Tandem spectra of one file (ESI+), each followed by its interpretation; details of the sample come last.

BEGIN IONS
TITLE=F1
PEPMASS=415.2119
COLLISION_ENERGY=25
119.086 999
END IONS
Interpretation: Tentative composition C24H31O6+. Estimated probability 0.88. tR 5.9 min.
Structure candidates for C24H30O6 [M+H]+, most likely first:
9% Dimethyldibenzylidene sorbitol, Cc1ccc(C2OC3COC(c4ccc(C)c(C)c4)OC3C(C(O)CO)O2)cc1C
5% CCc1ccc(C2OC3COC(c4ccc(CC)cc4)OC3C(C(O)CO)O2)cc1
86% something else
Peak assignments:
m/z 119.086 C9H11+

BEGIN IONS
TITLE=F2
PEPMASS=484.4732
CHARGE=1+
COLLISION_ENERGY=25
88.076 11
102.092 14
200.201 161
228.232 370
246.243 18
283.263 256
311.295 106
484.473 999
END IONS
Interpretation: Tentative composition C30H62NO3+. A better scan would help confirm this. Estimated probability 0.82. tR 6.0 min.
Peak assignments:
m/z 200.201 C12H26NO+
m/z 228.232 C14H30NO+
m/z 246.243 C14H32NO2+
m/z 311.295 C20H39O2+
m/z 484.473 C30H62NO3+ (precursor)

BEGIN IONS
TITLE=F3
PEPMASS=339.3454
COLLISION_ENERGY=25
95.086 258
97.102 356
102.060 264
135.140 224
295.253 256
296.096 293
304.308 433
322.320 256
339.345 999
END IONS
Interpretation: Ion formula C22H44NO+; adduct and structure open. The selected precursor is its M+1 isotope peak. tR 5.9 min.

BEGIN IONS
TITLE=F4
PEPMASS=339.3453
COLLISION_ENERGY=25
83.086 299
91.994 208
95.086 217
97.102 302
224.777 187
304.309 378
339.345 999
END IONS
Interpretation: Ion formula C22H44NO+; adduct and structure open. Class: Fatty Acyls. The selected precursor is its M+1 isotope peak. Estimated probability 0.98. tR 6.1 min.

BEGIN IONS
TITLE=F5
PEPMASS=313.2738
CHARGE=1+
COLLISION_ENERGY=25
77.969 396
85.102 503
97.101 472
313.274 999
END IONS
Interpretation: Tentative composition C19H37O3+. Estimated probability 0.86. tR 5.9 min.
Structure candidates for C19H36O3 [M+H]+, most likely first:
12% Glycidyl Palmitate, CCCCCCCCCCCCCCCC(=O)OCC1CO1
4% methyl 14-[(2S,3R)-3-ethyloxiran-2-yl]tetradecanoate, CCC1OC1CCCCCCCCCCCCCC(=O)OC
84% something else
Peak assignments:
m/z 85.102 C6H13+
m/z 97.101 C7H13+
m/z 313.274 C19H37O3+ (precursor)

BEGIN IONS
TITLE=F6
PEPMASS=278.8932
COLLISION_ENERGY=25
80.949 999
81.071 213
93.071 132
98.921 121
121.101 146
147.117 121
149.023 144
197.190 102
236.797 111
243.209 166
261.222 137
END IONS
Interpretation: No confident match or formula. The spectrum may be mixed. tR 6.0 min.

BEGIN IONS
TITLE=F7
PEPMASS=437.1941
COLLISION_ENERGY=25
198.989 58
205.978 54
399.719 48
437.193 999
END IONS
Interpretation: Tentative composition C24H30NaO6+. This ion alone may not settle the call. tR 5.9 min.

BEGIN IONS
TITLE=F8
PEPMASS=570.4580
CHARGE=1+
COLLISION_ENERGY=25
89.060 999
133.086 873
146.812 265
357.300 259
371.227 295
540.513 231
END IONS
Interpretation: Likely formula C29H60O9 ([M+NH4]+, ion C29H64NO9+). Class: Organooxygen compounds. A better scan would help confirm this. Estimated probability 0.86. tR 6.1 min.
Structure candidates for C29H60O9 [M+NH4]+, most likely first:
29% CCCCCCCCCCCCCOCCOCCOCCOCCOCCOCCOCCOCCO
4% CC(C)CCCCCCCCCCOCCOCCOCCOCCOCCOCCOCCOCCO
3% CCCCCCCCCCCCOCC(C)OCCOCCOCCOCCOCCOCCOCCO
64% something else
Peak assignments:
m/z 89.060 C4H9O2+
m/z 133.086 C6H13O3+

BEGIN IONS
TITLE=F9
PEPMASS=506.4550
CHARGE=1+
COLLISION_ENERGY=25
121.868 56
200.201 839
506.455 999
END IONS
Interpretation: Tentative composition C30H61NNaO3+. This ion alone may not settle the call. Estimated probability 0.85. tR 6.0 min.
Peak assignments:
m/z 200.201 C12H26NO+
m/z 506.455 C30H61NNaO3+ (precursor)

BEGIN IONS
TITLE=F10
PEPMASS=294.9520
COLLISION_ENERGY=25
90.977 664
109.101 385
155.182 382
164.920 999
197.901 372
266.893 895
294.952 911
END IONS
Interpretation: Reads as inorganic or metal-containing ion. A better scan would help confirm this. Estimated probability 0.78. The spectrum may be mixed. tR 6.0 min.

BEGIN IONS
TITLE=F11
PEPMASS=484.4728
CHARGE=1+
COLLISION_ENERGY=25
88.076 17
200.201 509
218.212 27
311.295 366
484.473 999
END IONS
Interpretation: Tentative composition C30H62NO3+. A better scan would help confirm this. Estimated probability 0.86. tR 6.1 min.
Peak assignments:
m/z 200.201 C12H26NO+
m/z 484.473 C30H62NO3+ (precursor)

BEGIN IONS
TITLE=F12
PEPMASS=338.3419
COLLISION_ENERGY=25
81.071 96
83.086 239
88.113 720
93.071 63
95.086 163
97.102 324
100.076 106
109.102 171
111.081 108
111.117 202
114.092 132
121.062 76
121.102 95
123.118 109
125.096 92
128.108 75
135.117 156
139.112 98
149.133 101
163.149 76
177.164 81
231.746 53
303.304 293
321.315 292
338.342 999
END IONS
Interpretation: Likely formula C22H43NO ([M+H]+, ion C22H44NO+). Class: Fatty Acyls. Estimated probability 0.92. tR 5.9 min.
Peak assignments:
m/z 81.071 C6H9+
m/z 83.086 C6H11+
m/z 88.113 C5H14N+
m/z 93.071 C7H9+
m/z 95.086 C7H11+
m/z 97.102 C7H13+
m/z 100.076 C5H10NO+
m/z 109.102 C8H13+
m/z 111.081 C7H11O+
m/z 111.117 C8H15+
m/z 114.092 C6H12NO+
m/z 121.102 C9H13+
m/z 123.118 C9H15+
m/z 125.096 C8H13O+
m/z 128.108 C7H14NO+
m/z 135.117 C10H15+
m/z 139.112 C9H15O+
m/z 149.133 C11H17+
m/z 163.149 C12H19+
m/z 177.164 C13H21+
m/z 338.342 C22H44NO+ (precursor)

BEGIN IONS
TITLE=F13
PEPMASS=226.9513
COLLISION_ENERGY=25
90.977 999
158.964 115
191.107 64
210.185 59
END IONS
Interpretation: Reads as salt cluster ion (C3HO4F3Na3+). Estimated probability 0.97. tR 6.1 min.

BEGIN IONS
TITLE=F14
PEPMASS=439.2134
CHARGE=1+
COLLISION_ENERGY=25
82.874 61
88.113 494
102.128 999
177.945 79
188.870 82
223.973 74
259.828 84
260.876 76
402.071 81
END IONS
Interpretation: Tentative formulas, best first: C27H27N4O2+, score 0.13. By mass alone: 102.128 C6H16N+, 88.113 C5H14N+. tR 6.1 min.

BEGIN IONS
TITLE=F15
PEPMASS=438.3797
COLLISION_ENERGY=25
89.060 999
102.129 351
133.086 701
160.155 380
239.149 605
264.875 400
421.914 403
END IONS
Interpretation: Tentative composition C23H52NO6+. Class: Organooxygen compounds. Estimated probability 0.86. tR 6.0 min.
Peak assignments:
m/z 239.149 C10H23O6+

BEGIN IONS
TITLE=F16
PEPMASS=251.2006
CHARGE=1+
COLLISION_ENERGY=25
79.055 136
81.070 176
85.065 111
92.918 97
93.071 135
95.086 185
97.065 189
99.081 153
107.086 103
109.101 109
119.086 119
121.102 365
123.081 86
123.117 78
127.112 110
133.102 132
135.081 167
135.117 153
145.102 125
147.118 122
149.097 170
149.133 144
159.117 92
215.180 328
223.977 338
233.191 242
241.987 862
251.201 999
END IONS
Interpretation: Ion formula C16H27O2+; adduct and structure open. Estimated probability 0.91. tR 6.0 min.
Peak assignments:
m/z 79.055 C6H7+
m/z 81.070 C6H9+
m/z 85.065 C5H9O+
m/z 93.071 C7H9+
m/z 95.086 C7H11+
m/z 97.065 C6H9O+
m/z 99.081 C6H11O+
m/z 107.086 C8H11+
m/z 109.101 C8H13+
m/z 119.086 C9H11+
m/z 121.102 C9H13+
m/z 123.081 C8H11O+
m/z 123.117 C9H15+
m/z 127.112 C8H15O+
m/z 133.102 C10H13+
m/z 135.081 C9H11O+
m/z 135.117 C10H15+
m/z 147.118 C11H15+
m/z 149.097 C10H13O+
m/z 149.133 C11H17+
m/z 215.180 C16H23+ (loss of 2 H2O)
m/z 233.191 C16H25O+ (loss of H2O)
m/z 251.201 C16H27O2+ (precursor)

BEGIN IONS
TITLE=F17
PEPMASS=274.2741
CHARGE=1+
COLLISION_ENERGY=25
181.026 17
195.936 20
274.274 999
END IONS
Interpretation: Tentative composition C16H36NO2+. A better scan would help confirm this. tR 6.0 min.

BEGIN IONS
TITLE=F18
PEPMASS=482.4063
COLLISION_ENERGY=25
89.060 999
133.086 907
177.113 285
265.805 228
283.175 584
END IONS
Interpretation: [M+NH4]+ of C25H52O7; a weak lead is CCCCCCCCCCCCCOCCOCCOCCOCCOCCOCCO or something close to it. Class: Organooxygen compounds. Estimated probability 0.52. tR 6.0 min.
Structure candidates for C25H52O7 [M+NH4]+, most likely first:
32% CCCCCCCCCCCCCOCCOCCOCCOCCOCCOCCO
68% something else

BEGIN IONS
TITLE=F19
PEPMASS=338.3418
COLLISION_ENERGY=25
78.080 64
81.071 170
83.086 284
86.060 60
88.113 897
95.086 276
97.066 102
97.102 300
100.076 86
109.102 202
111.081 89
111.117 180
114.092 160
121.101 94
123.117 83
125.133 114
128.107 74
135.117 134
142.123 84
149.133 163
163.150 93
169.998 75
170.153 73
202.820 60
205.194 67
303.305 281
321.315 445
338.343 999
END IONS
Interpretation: Likely formula C22H43NO ([M+H]+, ion C22H44NO+). Class: Fatty Acyls. Estimated probability 0.92. tR 6.0 min.
Peak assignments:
m/z 81.071 C6H9+
m/z 83.086 C6H11+
m/z 86.060 C4H8NO+
m/z 88.113 C5H14N+
m/z 95.086 C7H11+
m/z 97.066 C6H9O+
m/z 97.102 C7H13+
m/z 100.076 C5H10NO+
m/z 109.102 C8H13+
m/z 111.081 C7H11O+
m/z 111.117 C8H15+
m/z 114.092 C6H12NO+
m/z 121.101 C9H13+
m/z 123.117 C9H15+
m/z 125.133 C9H17+
m/z 128.107 C7H14NO+
m/z 135.117 C10H15+
m/z 142.123 C8H16NO+
m/z 149.133 C11H17+
m/z 163.150 C12H19+
m/z 338.343 C22H44NO+ (precursor)

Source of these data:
Organism: Homo sapiens
MS platform: Thermo Q Exactive Orbitrap
Sample: blank injection
Run details: method: positive ion mode; strain: RCC4; extract: methanol-chloroform lipid extraction; genotype: control shRNA (shNC); medium: DMEM with 10% fetal bovine serum; material: renal cancer cells
Dataset: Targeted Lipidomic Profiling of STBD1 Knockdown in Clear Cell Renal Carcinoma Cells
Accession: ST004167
